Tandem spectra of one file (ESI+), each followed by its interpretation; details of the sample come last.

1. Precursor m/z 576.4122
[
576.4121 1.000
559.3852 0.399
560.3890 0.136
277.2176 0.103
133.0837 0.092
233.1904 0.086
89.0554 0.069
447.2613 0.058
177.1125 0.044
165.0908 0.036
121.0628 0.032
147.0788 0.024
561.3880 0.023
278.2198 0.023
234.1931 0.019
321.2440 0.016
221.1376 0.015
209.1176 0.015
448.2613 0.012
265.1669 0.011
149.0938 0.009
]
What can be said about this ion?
Mass differences fit NH3 to 559.3852. Likely Anapoe-X-114, CC(C)(C)CC(C)(C)c1ccc(OCCOCCOCCOCCOCCOCCOCCOCCO)cc1 (C30H54O9, [M+NH4]+). Likely class: Benzene and substituted derivatives. Eluted at 819 s.
Ranked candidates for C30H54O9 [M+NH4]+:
Anapoe-X-114, CC(C)(C)CC(C)(C)c1ccc(OCCOCCOCCOCCOCCOCCOCCOCCO)cc1: 75%
CCCCCCCCc1ccc(OCCOCCOCCOCCOCCOCCOCCOCCO)cc1: 4%
something else: 21%

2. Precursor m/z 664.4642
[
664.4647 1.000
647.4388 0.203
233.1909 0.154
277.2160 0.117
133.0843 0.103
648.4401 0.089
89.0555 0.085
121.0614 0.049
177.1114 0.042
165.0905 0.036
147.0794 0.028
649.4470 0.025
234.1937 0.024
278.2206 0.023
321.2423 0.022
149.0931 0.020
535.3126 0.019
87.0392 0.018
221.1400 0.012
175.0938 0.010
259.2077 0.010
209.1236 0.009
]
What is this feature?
Mass differences fit NH3 to 647.4388. Tentatively Oxtoxynol-10, CC(C)(C)CC(C)(C)c1ccc(OCCOCCOCCOCCOCCOCCOCCOCCOCCOCCO)cc1 (C34H62O11, [M+NH4]+). Likely class: Benzene and substituted derivatives. Eluted at 820 s.
Ranked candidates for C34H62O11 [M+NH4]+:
Oxtoxynol-10, CC(C)(C)CC(C)(C)c1ccc(OCCOCCOCCOCCOCCOCCOCCOCCOCCOCCO)cc1: 60%
CCCCCCCCc1ccc(OCCOCCOCCOCCOCCOCCOCCOCCOCCOCCO)cc1: 10%
CCCCCC(C)(C)c1ccc(OCCOCCOCCOCCOCCOCCOCCOCCOCCOCCO)cc1: 4%
something else: 26%

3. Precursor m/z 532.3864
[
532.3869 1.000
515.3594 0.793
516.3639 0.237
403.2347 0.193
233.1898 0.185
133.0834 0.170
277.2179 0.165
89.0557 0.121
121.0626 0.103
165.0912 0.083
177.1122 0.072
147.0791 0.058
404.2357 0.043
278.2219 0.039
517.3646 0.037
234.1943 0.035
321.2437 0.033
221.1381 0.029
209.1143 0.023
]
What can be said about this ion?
Mass differences fit NH3 to 515.3594. Likely CC(C)(C)CC(C)(C)c1ccc(OCCOCCOCCOCCOCCOCCOCCO)cc1 (C28H50O8, [M+NH4]+). Likely class: Benzene and substituted derivatives. Eluted at 821 s.
Ranked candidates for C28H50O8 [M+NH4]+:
CC(C)(C)CC(C)(C)c1ccc(OCCOCCOCCOCCOCCOCCOCCO)cc1: 76%
CCCCCC(C)(C)c1ccc(OCCOCCOCCOCCOCCOCCOCCO)cc1: 4%
something else: 20%

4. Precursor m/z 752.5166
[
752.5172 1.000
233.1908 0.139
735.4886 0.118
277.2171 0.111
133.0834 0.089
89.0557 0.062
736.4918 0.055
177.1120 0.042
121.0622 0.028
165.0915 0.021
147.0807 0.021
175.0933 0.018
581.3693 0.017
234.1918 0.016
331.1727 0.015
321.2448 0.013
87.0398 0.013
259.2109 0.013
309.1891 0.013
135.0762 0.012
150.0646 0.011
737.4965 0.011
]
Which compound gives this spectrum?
Mass differences fit NH3 to 735.4886. Tentatively CC(C)(C)CC(C)(C)c1ccc(OCCOCCOCCOCCOCCOCCOCCOCCOCCOCCOCCOCCO)cc1 or a related isomer (C38H70O13, [M+NH4]+). Eluted at 823 s.
Ranked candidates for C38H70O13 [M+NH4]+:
CC(C)(C)CC(C)(C)c1ccc(OCCOCCOCCOCCOCCOCCOCCOCCOCCOCCOCCOCCO)cc1: 47%
CCCCCCCCc1ccc(OCCOCCOCCOCCOCCOCCOCCOCCOCCOCCOCCOCCO)cc1: 12%
something else: 41%

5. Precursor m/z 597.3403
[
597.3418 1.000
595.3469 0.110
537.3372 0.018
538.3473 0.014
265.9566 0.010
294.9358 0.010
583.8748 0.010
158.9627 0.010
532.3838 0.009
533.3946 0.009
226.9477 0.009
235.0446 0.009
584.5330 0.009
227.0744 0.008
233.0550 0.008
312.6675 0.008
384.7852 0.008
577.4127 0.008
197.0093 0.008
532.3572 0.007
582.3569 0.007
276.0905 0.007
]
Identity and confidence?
Composition C30H54KO9+; not identified further. This ion alone may not settle the call. Eluted at 824 s.

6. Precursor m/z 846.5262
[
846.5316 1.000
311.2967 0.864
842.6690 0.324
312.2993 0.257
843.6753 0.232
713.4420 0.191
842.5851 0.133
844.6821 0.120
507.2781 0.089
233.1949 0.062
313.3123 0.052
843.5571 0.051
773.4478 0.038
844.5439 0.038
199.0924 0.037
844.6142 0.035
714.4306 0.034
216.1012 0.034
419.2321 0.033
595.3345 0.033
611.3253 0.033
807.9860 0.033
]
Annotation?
Composition C36H80NO20+; not identified further. This ion alone may not settle the call. Eluted at 824 s.

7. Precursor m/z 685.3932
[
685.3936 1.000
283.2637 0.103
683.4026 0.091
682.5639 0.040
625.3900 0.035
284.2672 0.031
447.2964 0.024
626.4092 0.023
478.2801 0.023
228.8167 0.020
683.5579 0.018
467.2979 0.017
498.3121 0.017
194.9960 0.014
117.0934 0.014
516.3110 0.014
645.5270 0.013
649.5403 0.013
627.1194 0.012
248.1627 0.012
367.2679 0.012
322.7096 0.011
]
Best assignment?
Composition C34H62KO11+; not identified further. This ion alone may not settle the call. Eluted at 825 s.

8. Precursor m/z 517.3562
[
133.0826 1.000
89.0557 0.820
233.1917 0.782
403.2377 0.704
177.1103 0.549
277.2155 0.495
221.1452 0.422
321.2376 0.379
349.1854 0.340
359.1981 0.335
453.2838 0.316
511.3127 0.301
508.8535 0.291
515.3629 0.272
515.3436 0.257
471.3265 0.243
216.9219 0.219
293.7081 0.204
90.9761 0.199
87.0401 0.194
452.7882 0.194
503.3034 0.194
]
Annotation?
Tentative composition C28H51O8+. The selected precursor is its M+2 isotope peak. Eluted at 825 s.

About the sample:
Organism: Citrus sinensis
Mass spectrometer: maXis 4G
Sample metadata: extract: ethanol (100%); material: leaf
Project: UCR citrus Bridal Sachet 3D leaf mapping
